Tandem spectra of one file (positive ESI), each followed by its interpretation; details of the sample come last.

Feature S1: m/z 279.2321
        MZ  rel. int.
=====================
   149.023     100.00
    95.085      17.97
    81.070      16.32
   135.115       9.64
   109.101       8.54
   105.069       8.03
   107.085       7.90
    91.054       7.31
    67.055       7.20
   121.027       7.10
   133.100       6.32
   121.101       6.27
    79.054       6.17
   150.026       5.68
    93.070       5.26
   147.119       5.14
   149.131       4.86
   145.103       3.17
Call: Tentative composition C18H31O2+. Much of the strong signal is not assigned to this ion. Observed at 356 s.

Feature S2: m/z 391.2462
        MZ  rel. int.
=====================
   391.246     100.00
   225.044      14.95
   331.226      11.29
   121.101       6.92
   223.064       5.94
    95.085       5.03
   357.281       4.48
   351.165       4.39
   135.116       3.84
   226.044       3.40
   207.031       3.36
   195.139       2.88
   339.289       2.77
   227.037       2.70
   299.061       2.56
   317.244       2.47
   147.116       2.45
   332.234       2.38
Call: Tentative composition C21H36NaO5+. A better scan would help confirm this. Observed at 356 s.

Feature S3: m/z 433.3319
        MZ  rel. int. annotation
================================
   255.211     100.00 C19H27+ loss of C8H18O4
   273.221      88.96 C19H29O+ loss of C8H16O3
   256.214      22.53
   274.225      19.89
   415.322      19.46
   161.132      15.52  C12H17+
   147.116      12.51  C11H15+
   159.117       8.05  C12H15+
   433.332       7.76 C27H45O4+ precursor
   173.132       6.49  C13H17+
   357.279       6.39 C24H37O2+ loss of C3H8O2
   416.326       5.59
   145.100       4.94  C11H13+
   113.059       3.77
   135.116       2.92
   162.135       2.44
   397.311       2.39
   107.085       2.32
Call: [M+H]+ of C27H44O4; a weak lead is Barbourgenin, CC1C2C(CC3C4CCC5CC(O)CCC5(C)C4CCC32C)OC12CCC(CO)CO2 or something close to it. Observed at 357 s.

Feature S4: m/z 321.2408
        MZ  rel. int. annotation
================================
   113.059     100.00  C6H9O2+
    95.049      48.07   C6H7O+
   321.241      17.04 C18H34NaO3+ precursor
    93.069      10.55    C7H9+
    91.054       9.53    C7H7+
    95.085       9.42   C7H11+
    81.070       8.47    C6H9+
   105.069       8.31    C8H9+
   114.062       7.79
   131.085       7.39 C10H11+ loss of C8H23NaO3
   145.101       7.29 C11H13+ loss of C7H21NaO3
   107.085       7.06   C8H11+
    79.054       6.79    C6H7+
   119.085       6.63   C9H11+
   133.100       5.98 C10H13+ loss of C8H21NaO3
   121.101       5.45   C9H13+
    67.055       5.32    C5H7+
   139.075       4.87 C8H11O2+ loss of C10H23NaO
Call: Composition C18H34NaO3+; not identified further. Another ion of the same compound would help confirm this. Observed at 369 s.

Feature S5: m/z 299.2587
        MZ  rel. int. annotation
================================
   141.127     100.00 C9H17O+ loss of C9H18O2
    81.070      77.93    C6H9+
    95.085      66.36   C7H11+
   109.101      56.59 C8H13+ loss of C10H22O3
   123.116      53.96 C9H15+ loss of C9H20O3
    79.054      32.18    C6H7+
    71.086      30.93   C5H11+
   107.085      28.12 C8H11+ loss of C10H24O3
   133.101      26.32 C10H13+ loss of C8H22O3
    97.100      19.92
   147.117      16.96 C11H15+ loss of C7H20O3
    93.069      16.91    C7H9+
   105.070      15.59 C8H9+ loss of C10H26O3
    91.054      15.21    C7H7+
   121.102      14.36
   253.254      13.57
    67.054      13.50    C5H7+
    83.086      13.44   C6H11+
Call: Tentatively 10-Oxooctadecanoic acid, CCCCCCCCC(=O)CCCCCCCCC(=O)O (C18H34O3, [M+H]+). Observed at 369 s.
Possible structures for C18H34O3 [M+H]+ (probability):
10-Oxooctadecanoic acid, CCCCCCCCC(=O)CCCCCCCCC(=O)O 0.65
other 0.35

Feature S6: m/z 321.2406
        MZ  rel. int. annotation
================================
   113.059     100.00  C6H9O2+
    95.049      47.92   C6H7O+
   321.241      13.34 C18H34NaO3+ precursor
    95.085      13.31   C7H11+
    93.069      12.37    C7H9+
    91.053       9.64    C7H7+
    81.070       9.06    C6H9+
   105.069       8.90    C8H9+
   114.062       8.83
   131.085       7.71 C10H11+ loss of C8H23NaO3
    79.054       7.37    C6H7+
   107.085       7.31   C8H11+
   133.101       7.18 C10H13+ loss of C8H21NaO3
   121.101       6.95   C9H13+
   119.085       6.85   C9H11+
    67.054       6.10    C5H7+
   135.116       6.06 C10H15+ loss of C8H19NaO3
   109.101       5.72   C8H13+
Call: Composition C18H34NaO3+; not identified further. Another ion of the same compound would help confirm this. Observed at 371 s.

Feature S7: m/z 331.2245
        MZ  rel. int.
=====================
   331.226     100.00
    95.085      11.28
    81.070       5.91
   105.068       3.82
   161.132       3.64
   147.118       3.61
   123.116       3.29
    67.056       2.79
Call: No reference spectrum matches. Formula candidates: C21H31O3+ 0.22; C19H32NaO3+ 0.18. Small ions: 161.132 C12H17+, 123.116 C9H15+, 95.085 C7H11+, 81.070 C6H9+. Observed at 384 s.

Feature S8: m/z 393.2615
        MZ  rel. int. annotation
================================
   393.261     100.00 C21H38NaO5+ precursor
   333.238      11.51 C19H34NaO3+ loss of C2H4O2
   391.212       2.98
   135.116       2.89  C10H15+
   107.048       2.69   C7H7O+
   100.076       2.20
   334.247       2.20
Call: Tentative composition C21H38NaO5+. A better scan would help confirm this. Observed at 389 s.
Possible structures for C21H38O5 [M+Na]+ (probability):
1,4r-diacetoxy-2r-hydroxy-n-heptadeca-16-ene, C=CCCCCCCCCCCCC(CC(O)COC(C)=O)OC(C)=O 0.07
1,2r-diacetoxy-4r-hydroxy-n-heptadeca-16-ene, C=CCCCCCCCCCCCC(O)CC(COC(C)=O)OC(C)=O 0.03
other 0.90

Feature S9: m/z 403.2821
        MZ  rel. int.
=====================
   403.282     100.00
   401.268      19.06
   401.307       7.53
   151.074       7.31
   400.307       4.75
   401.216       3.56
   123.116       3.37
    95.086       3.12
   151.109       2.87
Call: Tentative composition C23H40NaO4+. A better scan would help confirm this. Observed at 389 s.

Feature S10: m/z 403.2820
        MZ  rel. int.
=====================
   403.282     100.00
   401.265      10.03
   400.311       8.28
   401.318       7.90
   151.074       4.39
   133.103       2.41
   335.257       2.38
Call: Tentative composition C23H40NaO4+. A better scan would help confirm this. Observed at 390 s.

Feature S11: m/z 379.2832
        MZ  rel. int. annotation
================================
   113.059     100.00  C6H9O2+
    95.049      49.22   C6H7O+
    95.085      16.03   C7H11+
   121.100      15.69   C9H13+
    93.069      14.72    C7H9+
    81.070      14.03    C6H9+
   107.085      13.98   C8H11+
   135.117      13.66  C10H15+
    81.033      12.47   C5H5O+
   133.101      11.51  C10H13+
   105.070      11.25    C8H9+
    91.054      10.78    C7H7+
   147.116       9.79  C11H15+
   114.063       8.64
   119.084       7.97   C9H11+
   145.100       7.75  C11H13+
   161.131       7.34  C12H17+
   131.087       7.18
Call: Ion C23H39O4+, likely [M+H]+ of C23H38O4; structure open. Observed at 396 s.
Possible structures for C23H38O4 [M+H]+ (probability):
Persenone A, CCCCCC=CCC=CCCCCCC=CC(=O)CC(O)COC(C)=O 0.49
other 0.51

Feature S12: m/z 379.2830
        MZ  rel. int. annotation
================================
   379.281     100.00 C21H40NaO4+ precursor
   377.268      41.72
   121.100      40.01   C9H13+
    95.085      36.13   C7H11+
    93.069      27.69    C7H9+
   113.059      21.18  C6H9O2+
   119.086      20.73
    95.049      19.63   C6H7O+
   105.070      17.54    C8H9+
   135.115      17.48  C10H15+
   149.131      15.33  C11H17+
   107.084      15.27
   147.116      13.12  C11H15+
   109.102      12.15
    81.068      12.08
    91.054      11.05    C7H7+
    79.054      10.07    C6H7+
   123.117       8.58   C9H15+
Call: Ion C21H40NaO4+, likely [M+Na]+ of C21H40O4; structure open. Observed at 402 s.

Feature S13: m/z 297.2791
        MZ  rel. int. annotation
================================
   135.116     100.00 C10H15+ loss of C9H22O2
   121.101      92.82 C9H13+ loss of C10H24O2
   107.085      81.25 C8H11+ loss of C11H26O2
   149.132      71.39 C11H17+ loss of C8H20O2
    95.085      68.60   C7H11+
    93.070      64.99    C7H9+
    83.085      63.87   C6H11+
    97.100      59.47   C7H13+
    97.064      55.62   C6H9O+
   109.101      45.97 C8H13+ loss of C11H24O2
    81.070      39.79    C6H9+
    69.070      36.47    C5H9+
   163.148      32.37 C12H19+ loss of C7H18O2
    79.054      31.96    C6H7+
   111.080      30.96 C7H11O+ loss of C12H26O
   111.116      24.90 C8H15+ loss of C11H22O2
   247.242      24.71 C18H31+ loss of CH6O2
   265.252      20.53 C18H33O+ loss of CH4O
Call: Ion C19H37O2+, likely [M+H]+ of C19H36O2; structure open. Class: Fatty Acyls. Observed at 406 s.

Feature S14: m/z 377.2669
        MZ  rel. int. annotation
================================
   377.267     100.00 C21H38NaO4+ precursor
   113.059      24.65  C6H9O2+
   295.263      12.96 C19H35O2+ loss of C2H3NaO2
    95.050      10.07   C6H7O+
   125.022       5.77  C6H5O3+
   317.246       3.21
    79.054       3.18    C6H7+
   135.113       2.87
    87.044       2.81  C4H7O2+
   133.100       2.59  C10H13+
   157.017       2.39
   265.255       2.39
   145.101       2.28  C11H13+
   105.070       2.19    C8H9+
   130.998       2.14
Call: Tentative composition C21H38NaO4+. Observed at 409 s.
Possible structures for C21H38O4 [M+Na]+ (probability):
CCCCCCC=CCCCCCCCC(=O)CC(O)COC(C)=O (in silico) 0.13
other 0.87

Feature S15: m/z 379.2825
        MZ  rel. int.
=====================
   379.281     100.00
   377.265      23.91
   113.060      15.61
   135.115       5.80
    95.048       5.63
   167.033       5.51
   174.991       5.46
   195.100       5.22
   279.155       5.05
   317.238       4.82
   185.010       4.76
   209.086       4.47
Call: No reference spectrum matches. Formula candidates: C23H39O4+ 0.44. Small ions: 113.060 C6H9O2+. Observed at 420 s.

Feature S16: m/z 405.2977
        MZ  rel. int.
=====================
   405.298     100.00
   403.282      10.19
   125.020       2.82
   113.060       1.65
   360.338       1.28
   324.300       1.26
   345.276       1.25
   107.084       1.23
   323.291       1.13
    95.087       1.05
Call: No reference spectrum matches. Formula candidates: C25H41O4+ 0.26. Neutral losses: C2H4O2 to 345.276. Small ions: 113.060 C6H9O2+. Observed at 424 s.

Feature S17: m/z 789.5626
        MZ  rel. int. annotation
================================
   789.563     100.00 C48H78NaO7+ precursor
   415.281       2.59
   397.272       2.00 C26H37O3+
   787.548       1.52
   398.275       0.88
   187.036       0.79 C9H8NaO3+
   416.280       0.73
   786.531       0.64
Call: Likely CC(CCC(=O)O)C1CCC2C3C(O)CC4CC(OC(=O)CCC(C)C5CCC6C7CCC8CC(O)CCC8(C)C7CC(O)C56C)CCC4(C)C3CCC12C or a close isomer (C48H78O7, [M+Na]+). Observed at 447 s.
Possible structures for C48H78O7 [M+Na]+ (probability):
CC(CCC(=O)O)C1CCC2C3C(O)CC4CC(OC(=O)CCC(C)C5CCC6C7CCC8CC(O)CCC8(C)C7CC(O)C56C)CCC4(C)C3CCC12C 0.18
CC(CCC(=O)OC1CCC2(C)C(CCC3C2CC(O)C2(C)C(C(C)CCC(=O)O)CCC32)C1)C1CCC2C3CCC4CC(O)CCC4(C)C3CC(O)C12C 0.10
CC(CCC(=O)OC1CCC2(C)C(C1)CC(O)C1C2CCC2(C)C(C(C)CCC(=O)O)CCC12)C1CCC2C3C(O)CC4CC(O)CCC4(C)C3CCC12C 0.07
CC(CCC(=O)OC1CC2CC(O)CCC2(C)C2CCC3(C)C(C(C)CCC(=O)O)CCC3C12)C1CCC2C3C(O)CC4CC(O)CCC4(C)C3CCC12C 0.04
CC(CCC(=O)OC1CCC2(C)C(CCC3C2CC(O)C2(C)C(C(C)CCC(=O)O)CCC32)C1)C1CCC2C3C(O)CC4CC(O)CCC4(C)C3CCC12C 0.03
other 0.58

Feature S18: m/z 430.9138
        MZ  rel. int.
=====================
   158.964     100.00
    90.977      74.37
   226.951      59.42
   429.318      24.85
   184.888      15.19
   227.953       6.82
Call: Reads as salt cluster ion (C6H6O12Na7+). Observed at 485 s.

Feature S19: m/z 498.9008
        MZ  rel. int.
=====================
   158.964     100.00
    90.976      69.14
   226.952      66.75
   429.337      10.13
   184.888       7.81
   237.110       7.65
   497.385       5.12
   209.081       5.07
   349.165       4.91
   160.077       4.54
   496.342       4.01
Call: Reads as salt cluster ion (C7H3O10F6Na6+). Observed at 498 s.

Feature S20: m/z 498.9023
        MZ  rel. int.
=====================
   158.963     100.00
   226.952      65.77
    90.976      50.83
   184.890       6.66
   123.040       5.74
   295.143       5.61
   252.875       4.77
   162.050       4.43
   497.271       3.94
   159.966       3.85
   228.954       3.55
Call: Reads as salt cluster ion (C7H3O10F6Na6+). Observed at 503 s.

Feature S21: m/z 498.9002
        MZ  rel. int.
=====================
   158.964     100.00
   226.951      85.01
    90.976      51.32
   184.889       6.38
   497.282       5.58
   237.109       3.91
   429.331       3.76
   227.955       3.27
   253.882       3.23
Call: Reads as salt cluster ion (C7H3O10F6Na6+). Observed at 504 s.

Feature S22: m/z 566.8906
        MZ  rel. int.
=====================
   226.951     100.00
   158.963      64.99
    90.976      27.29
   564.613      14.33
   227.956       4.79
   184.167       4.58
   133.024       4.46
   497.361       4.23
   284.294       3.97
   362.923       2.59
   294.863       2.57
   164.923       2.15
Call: Likely inorganic or metal-containing ion. Observed at 510 s.

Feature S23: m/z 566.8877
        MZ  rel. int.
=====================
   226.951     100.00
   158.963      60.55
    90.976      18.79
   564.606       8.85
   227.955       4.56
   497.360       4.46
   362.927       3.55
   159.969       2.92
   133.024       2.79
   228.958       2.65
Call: Likely inorganic or metal-containing ion. Observed at 514 s.

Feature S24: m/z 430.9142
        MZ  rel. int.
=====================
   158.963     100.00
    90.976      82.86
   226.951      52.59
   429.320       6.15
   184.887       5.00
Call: Reads as salt cluster ion (C6H6O12Na7+). Observed at 516 s.

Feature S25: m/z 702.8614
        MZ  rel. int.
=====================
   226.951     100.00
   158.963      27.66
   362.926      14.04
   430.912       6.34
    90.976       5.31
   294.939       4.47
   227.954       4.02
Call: Reads as salt cluster ion (C7H14O21P2Na9+). A better scan would help confirm this. Observed at 516 s.

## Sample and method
Species: Homo sapiens
MS platform: maXis
Method: positive polarity, maXis Q-TOF
Material: homogenized human fecal material
Project: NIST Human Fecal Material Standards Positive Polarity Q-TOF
